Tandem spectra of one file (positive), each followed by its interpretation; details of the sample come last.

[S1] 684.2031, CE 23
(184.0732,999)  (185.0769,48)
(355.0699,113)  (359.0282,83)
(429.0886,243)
Likely siloxane background ion. (p = 0.95) The spectrum may be mixed. Observed at 6.4 min.

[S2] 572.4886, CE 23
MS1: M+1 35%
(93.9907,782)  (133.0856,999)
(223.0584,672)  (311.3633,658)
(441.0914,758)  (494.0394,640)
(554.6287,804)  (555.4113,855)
Best ion formula, uncertain: C33H66NO6+. Some main peaks are unassigned, so the spectrum may be mixed. Observed at 6.4 min.

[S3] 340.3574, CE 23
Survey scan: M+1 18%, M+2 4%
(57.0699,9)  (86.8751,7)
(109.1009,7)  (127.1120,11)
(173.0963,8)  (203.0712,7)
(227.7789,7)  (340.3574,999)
Best ion formula, uncertain: C22H46NO+. Observed at 6.5 min.

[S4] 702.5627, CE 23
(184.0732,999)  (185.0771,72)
Likely the lipid SM 34:2;O2 (C39H77N2O6P, [M+H]+). The selected precursor is its M+1 isotope peak. (p = 0.85) The spectrum may be mixed. Observed at 6.5 min.

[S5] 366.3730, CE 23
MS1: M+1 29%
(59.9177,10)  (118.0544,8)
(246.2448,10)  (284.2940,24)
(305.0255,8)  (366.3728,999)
Best ion formula, uncertain: C24H48NO+. Observed at 6.3 min.

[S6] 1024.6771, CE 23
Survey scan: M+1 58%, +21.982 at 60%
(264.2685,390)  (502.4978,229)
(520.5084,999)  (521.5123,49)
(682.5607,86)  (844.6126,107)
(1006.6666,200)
The ion is C52H98NO18+. Some main peaks are unassigned, so the spectrum may be mixed. Observed at 6.4 min.

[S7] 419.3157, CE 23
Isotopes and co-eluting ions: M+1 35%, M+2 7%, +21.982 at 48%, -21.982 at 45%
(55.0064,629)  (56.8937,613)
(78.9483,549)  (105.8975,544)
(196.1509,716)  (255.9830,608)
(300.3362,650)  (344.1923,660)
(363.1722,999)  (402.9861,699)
Best ion formula, uncertain: C26H43O4+. A better scan would help confirm this. Some main peaks are unassigned, so the spectrum may be mixed. Observed at 6.4 min.

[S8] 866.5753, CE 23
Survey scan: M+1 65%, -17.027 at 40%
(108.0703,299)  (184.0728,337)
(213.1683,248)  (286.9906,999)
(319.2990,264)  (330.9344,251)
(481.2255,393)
Best ion formula, uncertain: C44H85NO13P+. Likely class: Glycerophospholipids. This ion alone may not settle the call. (p = 0.84). Observed at 6.5 min.
Fragment ions: 319.2990 C22H39O+; 286.9906 C9H5NO10+•; 184.0728 C5H15NO4P+

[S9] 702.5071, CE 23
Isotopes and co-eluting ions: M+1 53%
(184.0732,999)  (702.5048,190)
Likely the lipid PC 30:2 (C38H72NO8P, [M+H]+). (p = 0.87). Observed at 6.4 min.
Fragment ions: 702.5048 precursor; 184.0732 C5H15NO4P+

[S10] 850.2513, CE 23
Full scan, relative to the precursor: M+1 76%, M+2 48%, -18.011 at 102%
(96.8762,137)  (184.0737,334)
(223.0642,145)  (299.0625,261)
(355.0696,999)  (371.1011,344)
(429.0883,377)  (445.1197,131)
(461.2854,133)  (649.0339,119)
Likely siloxane background ion. (p = 0.95). Observed at 6.3 min.

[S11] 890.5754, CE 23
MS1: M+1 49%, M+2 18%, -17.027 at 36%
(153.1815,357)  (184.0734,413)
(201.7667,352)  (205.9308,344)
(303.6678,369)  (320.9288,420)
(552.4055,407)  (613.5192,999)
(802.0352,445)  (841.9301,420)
Best ion formula, uncertain: C46H85NO13P+. This ion alone may not settle the call. Some main peaks are unassigned, so the spectrum may be mixed. Observed at 6.5 min.

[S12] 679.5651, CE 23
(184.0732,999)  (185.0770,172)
Likely the lipid SM 32:0;O2 (C37H77N2O6P, [M+H]+). The selected precursor is its M+2 isotope peak. (p = 0.74) The spectrum may be mixed. Observed at 6.5 min.

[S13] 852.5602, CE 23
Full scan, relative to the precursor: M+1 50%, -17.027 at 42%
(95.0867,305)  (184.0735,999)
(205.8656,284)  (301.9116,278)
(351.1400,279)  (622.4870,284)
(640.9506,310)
Best ion formula, uncertain: C43H83NO13P+. Observed at 6.3 min.

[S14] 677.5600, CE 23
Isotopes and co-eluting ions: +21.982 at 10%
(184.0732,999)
Likely the lipid SM 32:0;O2 (C37H77N2O6P, [M+H]+). (p = 0.88). Observed at 6.5 min.
Fragment ions: 184.0732 C5H15NO4P+

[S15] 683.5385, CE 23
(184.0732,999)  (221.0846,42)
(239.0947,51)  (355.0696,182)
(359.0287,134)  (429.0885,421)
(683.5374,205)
Likely siloxane background ion. (p = 0.95) The spectrum may be mixed. Observed at 6.4 min.

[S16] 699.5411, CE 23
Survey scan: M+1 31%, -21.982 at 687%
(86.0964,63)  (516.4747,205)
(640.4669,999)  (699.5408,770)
C37H77N2NaO6P+; most likely C37H77N2O6P as [M+Na]+. No structure assigned. (p = 0.95). Observed at 6.5 min.
Fragment ions: 699.5408 precursor; 640.4669 C34H68NNaO6P+; 516.4747 C32H63NNaO2+; 86.0964 C5H12N+

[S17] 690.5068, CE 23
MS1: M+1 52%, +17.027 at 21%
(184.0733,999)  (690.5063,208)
C37H73NO8P+; most likely C37H72NO8P as [M+H]+. No structure assigned. A better scan would help confirm this. (p = 0.80). Observed at 6.5 min.
Fragment ions: 690.5063 precursor; 184.0733 C5H15NO4P+

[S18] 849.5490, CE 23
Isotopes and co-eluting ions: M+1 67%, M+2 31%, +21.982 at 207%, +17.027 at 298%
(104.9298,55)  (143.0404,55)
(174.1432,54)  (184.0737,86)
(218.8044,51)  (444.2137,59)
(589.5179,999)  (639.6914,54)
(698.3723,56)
C44H82O13P+; most likely C44H81O13P as [M+H]+. No structure assigned. Likely class: Glycerophospholipids. (p = 0.82). Observed at 6.5 min.
Fragment ions: 589.5179 C38H69O4+

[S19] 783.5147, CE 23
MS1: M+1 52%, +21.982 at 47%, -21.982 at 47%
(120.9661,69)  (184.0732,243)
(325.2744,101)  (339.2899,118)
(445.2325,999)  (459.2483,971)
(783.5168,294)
Best ion formula, uncertain: C41H77NaO10P+. Observed at 6.3 min.
Fragment ions: 783.5168 precursor; 459.2483 C21H41NaO7P+; 445.2325 C20H39NaO7P+; 339.2899 C21H39O3+; 325.2744 C20H37O3+; 184.0732 C9H12O4+•

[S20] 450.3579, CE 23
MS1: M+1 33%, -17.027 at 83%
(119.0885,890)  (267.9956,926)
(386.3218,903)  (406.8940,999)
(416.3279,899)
Best ion formula, uncertain: C27H48NO4+. Observed at 6.4 min.

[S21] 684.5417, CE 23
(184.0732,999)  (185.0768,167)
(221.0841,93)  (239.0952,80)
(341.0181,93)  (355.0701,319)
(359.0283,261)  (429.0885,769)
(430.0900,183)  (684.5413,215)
Likely siloxane background ion. (p = 0.95) The spectrum may be mixed. Observed at 6.5 min.

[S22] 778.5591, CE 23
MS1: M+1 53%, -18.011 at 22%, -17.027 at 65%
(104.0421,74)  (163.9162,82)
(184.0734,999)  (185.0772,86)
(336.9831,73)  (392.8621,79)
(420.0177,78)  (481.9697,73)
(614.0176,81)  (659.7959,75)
A weak lead: PS 35:0, C41H80NO10P, [M+H]+. (p = 0.53). Observed at 6.3 min.
Fragment ions: 184.0734 C5H15NO4P+

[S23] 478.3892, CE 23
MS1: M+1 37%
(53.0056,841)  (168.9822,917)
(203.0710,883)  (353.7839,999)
Best ion formula, uncertain: C29H52NO4+. A better scan would help confirm this. Some main peaks are unassigned, so the spectrum may be mixed. Observed at 6.4 min.

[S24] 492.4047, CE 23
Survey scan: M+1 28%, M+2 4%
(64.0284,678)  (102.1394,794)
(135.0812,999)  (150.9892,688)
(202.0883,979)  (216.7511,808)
Best ion formula, uncertain: C30H54NO4+. A better scan would help confirm this. Some main peaks are unassigned, so the spectrum may be mixed. Observed at 6.5 min.

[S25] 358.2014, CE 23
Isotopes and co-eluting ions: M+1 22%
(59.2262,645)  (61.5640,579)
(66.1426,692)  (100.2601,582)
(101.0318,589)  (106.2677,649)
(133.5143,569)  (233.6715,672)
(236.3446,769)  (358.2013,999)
Best ion formula, uncertain: C21H28NO4+. A better scan would help confirm this. Observed at 6.4 min.

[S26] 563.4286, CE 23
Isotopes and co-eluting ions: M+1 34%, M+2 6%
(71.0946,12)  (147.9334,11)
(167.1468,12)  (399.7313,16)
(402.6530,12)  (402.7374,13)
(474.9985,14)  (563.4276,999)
Best ion formula, uncertain: C32H60NaO6+. A better scan would help confirm this. Observed at 6.3 min.

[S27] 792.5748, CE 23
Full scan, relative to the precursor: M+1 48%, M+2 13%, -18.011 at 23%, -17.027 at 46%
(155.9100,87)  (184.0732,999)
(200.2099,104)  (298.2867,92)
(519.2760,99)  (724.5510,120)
A weak lead: PS 36:0, C42H82NO10P, [M+H]+. (p = 0.53). Observed at 6.5 min.
Fragment ions: 184.0732 C5H15NO4P+

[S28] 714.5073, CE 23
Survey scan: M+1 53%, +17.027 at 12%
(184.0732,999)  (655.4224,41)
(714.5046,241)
Best ion formula, uncertain: C39H73NO8P+. Likely class: Glycerophospholipids. (p = 0.82). Observed at 6.4 min.
Fragment ions: 714.5046 precursor; 184.0732 C5H15NO4P+

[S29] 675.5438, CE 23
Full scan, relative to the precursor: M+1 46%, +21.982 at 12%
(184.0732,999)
C37H76N2O6P+; most likely C37H75N2O6P as [M+H]+. No structure assigned. A better scan would help confirm this. (p = 0.84). Observed at 6.3 min.
Fragment ions: 184.0732 C5H15NO4P+

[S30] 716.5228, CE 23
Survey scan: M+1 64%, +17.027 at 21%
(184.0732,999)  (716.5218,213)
C39H75NO8P+; most likely C39H74NO8P as [M+H]+. No structure assigned. A better scan would help confirm this. (p = 0.89). Observed at 6.4 min.
Fragment ions: 716.5218 precursor; 184.0732 C5H15NO4P+

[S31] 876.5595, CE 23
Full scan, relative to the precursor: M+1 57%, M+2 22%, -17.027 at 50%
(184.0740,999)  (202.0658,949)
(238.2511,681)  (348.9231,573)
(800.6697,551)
A weak lead: PI 34:2, C43H79O13P, [M+CH3CN+H]+. This ion alone may not settle the call. (p = 0.54). Observed at 6.3 min.
Fragment ions: 202.0658 C15H8N+; 184.0740 C5H15NO4P+

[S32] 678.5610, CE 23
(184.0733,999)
Likely the lipid SM 32:0;O2 (C37H77N2O6P, [M+H]+). The selected precursor is its M+1 isotope peak. (p = 0.82) The spectrum may be mixed. Observed at 6.5 min.

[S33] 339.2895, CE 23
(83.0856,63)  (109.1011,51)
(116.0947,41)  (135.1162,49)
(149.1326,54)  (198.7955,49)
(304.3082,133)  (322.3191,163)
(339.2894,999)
Best ion formula, uncertain: C21H39O3+. A better scan would help confirm this. The spectrum may be mixed. Observed at 6.3 min.

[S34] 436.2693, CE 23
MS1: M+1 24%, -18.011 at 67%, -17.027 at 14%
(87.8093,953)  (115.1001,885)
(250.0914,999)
Best ion formula, uncertain: C24H38NO6+. This ion alone may not settle the call. Some main peaks are unassigned, so the spectrum may be mixed. Observed at 6.4 min.

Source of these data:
Organism or sample type: Homo sapiens
Mass spectrometer: Thermo Orbitrap Exploris 240
Study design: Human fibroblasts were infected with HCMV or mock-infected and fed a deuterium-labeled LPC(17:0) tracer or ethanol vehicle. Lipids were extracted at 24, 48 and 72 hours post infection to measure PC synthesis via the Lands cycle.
Sample metadata: time: 72 hours post infection; treatment: mock infection; strain: HFF-hTERT fibroblasts; material: cultured fibroblast cells; chromatography: Reversed phase; Phenomenex Kinetex C18 (100 x 2.1mm,2.6um)
Title: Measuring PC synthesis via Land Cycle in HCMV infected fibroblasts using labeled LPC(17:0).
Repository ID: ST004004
